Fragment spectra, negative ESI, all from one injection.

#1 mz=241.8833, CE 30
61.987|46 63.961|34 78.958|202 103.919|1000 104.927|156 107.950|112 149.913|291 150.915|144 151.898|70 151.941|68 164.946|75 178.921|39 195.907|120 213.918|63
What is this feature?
Likely inorganic or metal-containing ion. The spectrum may be mixed. Retention time: 94 s.

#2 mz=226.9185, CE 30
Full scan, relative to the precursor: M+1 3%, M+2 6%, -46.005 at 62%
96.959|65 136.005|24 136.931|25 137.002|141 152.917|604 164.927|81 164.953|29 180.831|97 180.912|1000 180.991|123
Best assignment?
Likely inorganic or metal-containing ion. Retention time: 98 s.

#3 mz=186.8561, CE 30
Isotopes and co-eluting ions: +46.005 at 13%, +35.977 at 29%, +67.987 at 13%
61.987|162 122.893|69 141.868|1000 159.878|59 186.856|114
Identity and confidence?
Likely inorganic or metal-containing ion. Retention time: 106 s.

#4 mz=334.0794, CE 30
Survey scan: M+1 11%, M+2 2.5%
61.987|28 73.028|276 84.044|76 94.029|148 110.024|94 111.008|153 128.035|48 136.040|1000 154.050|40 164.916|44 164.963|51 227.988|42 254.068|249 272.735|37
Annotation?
Not annotated. Retention time: 107 s.

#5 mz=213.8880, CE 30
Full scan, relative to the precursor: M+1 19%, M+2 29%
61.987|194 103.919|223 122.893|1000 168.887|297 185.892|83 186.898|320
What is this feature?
Likely inorganic or metal-containing ion. Retention time: 109 s.

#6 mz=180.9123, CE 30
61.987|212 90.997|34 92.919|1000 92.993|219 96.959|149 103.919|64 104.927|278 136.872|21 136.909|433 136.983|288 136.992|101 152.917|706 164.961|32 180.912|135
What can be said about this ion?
Likely inorganic or metal-containing ion. The spectrum may be mixed. Retention time: 117 s.

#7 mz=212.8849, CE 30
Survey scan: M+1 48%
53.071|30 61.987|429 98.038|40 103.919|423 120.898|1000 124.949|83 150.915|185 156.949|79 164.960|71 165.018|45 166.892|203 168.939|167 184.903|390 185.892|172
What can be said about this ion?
Likely inorganic or metal-containing ion. Retention time: 131 s.

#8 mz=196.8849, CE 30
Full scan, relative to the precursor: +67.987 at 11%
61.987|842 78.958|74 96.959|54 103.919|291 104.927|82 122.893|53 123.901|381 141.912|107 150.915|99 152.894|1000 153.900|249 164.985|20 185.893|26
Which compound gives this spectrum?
Likely inorganic or metal-containing ion. Retention time: 183 s.

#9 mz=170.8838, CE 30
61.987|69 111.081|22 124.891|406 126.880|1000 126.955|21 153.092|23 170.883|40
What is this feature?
Likely inorganic or metal-containing ion. The spectrum may be mixed. Retention time: 199 s.

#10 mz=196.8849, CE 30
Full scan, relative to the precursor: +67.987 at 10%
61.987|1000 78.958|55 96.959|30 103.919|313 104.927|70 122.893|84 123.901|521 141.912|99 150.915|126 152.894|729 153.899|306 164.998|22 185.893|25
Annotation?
Likely inorganic or metal-containing ion. Retention time: 246 s.

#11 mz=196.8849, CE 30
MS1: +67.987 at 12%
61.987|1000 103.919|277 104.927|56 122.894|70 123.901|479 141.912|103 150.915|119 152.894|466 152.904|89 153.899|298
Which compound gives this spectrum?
Likely inorganic or metal-containing ion. Retention time: 303 s.

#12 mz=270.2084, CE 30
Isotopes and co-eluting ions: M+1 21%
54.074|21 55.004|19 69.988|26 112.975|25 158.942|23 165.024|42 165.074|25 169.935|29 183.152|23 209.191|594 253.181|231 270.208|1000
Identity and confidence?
Likely formula C15H29NO3 ([M-H]-, ion C15H28NO3-). A better scan would help confirm this. Retention time: 331 s.
Ranked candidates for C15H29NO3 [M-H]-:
- 0.18 15-amino-15-oxopentadecanoic acid, NC(=O)CCCCCCCCCCCCCC(=O)O (in silico)
- 0.82 none of these

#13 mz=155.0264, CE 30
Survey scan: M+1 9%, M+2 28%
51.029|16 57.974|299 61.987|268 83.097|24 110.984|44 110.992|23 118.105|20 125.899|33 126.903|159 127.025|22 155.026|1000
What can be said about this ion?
Likely inorganic or metal-containing ion. Retention time: 364 s.

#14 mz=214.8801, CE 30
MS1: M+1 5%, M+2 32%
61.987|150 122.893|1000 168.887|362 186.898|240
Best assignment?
Likely inorganic or metal-containing ion. Retention time: 405 s.

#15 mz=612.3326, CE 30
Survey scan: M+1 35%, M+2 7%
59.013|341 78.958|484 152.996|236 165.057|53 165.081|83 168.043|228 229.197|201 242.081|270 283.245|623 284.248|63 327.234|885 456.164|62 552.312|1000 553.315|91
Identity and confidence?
Losses from the precursor: C2H4O2 to 552.312. Composition C31H51NO9P-; not identified further. Retention time: 433 s.

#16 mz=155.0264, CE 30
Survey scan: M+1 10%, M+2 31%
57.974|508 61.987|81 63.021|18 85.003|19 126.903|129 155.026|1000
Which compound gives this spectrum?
Likely inorganic or metal-containing ion. Retention time: 459 s.

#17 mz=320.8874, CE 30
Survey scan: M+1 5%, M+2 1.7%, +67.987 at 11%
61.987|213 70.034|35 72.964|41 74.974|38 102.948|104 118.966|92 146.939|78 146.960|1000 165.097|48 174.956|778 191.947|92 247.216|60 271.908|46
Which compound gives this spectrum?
Likely inorganic or metal-containing ion. Retention time: 463 s.

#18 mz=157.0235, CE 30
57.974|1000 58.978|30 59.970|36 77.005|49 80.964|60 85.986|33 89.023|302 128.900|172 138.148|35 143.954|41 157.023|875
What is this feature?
Likely inorganic or metal-containing ion. The spectrum may be mixed. Retention time: 495 s.

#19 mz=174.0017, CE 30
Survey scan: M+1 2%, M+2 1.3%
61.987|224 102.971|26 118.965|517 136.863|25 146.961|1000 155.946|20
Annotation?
Likely inorganic or metal-containing ion. Retention time: 536 s.

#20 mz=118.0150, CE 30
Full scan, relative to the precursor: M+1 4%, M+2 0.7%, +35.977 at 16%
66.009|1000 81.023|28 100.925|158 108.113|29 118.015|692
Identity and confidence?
Ion formula probably C3H4NO4-. A better scan would help confirm this. Retention time: 593 s.

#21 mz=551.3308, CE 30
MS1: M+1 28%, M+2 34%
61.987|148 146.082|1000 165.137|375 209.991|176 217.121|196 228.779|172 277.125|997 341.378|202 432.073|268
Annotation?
Ranked ion formulas (unconfirmed): C24H47N4O10- (score 0.37, explains 75%). Retention time: 641 s.

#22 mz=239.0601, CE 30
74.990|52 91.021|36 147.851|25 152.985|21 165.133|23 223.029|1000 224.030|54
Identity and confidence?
Ranked ion formulas (unconfirmed): C11H12ClN2O2- (score 0.09, explains 42%). Retention time: 652 s.

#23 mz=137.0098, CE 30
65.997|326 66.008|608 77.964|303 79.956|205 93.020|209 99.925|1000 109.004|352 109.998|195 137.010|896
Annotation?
No annotation. The spectrum may be mixed. Retention time: 667 s.

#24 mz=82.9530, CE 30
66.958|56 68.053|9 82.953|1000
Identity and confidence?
Likely inorganic or metal-containing ion. Retention time: 699 s.

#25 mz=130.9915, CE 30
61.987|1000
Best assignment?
Likely inorganic or metal-containing ion. Retention time: 744 s.

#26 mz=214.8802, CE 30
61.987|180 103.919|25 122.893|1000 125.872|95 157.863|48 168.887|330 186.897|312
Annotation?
Likely inorganic or metal-containing ion. Retention time: 1080 s.

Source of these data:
Species: Homo sapiens
Mass spectrometer: Thermo Q Exactive Orbitrap
Preparation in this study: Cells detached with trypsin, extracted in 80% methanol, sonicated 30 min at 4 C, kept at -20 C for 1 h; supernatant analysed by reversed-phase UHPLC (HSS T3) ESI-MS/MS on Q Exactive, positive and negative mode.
Sample metadata: method: negative mode, reversed phase; strain: T24 bladder cancer cell line; time: 24 h; material: cultured cells; treatment: Hypoxia plus glucose restriction
Title: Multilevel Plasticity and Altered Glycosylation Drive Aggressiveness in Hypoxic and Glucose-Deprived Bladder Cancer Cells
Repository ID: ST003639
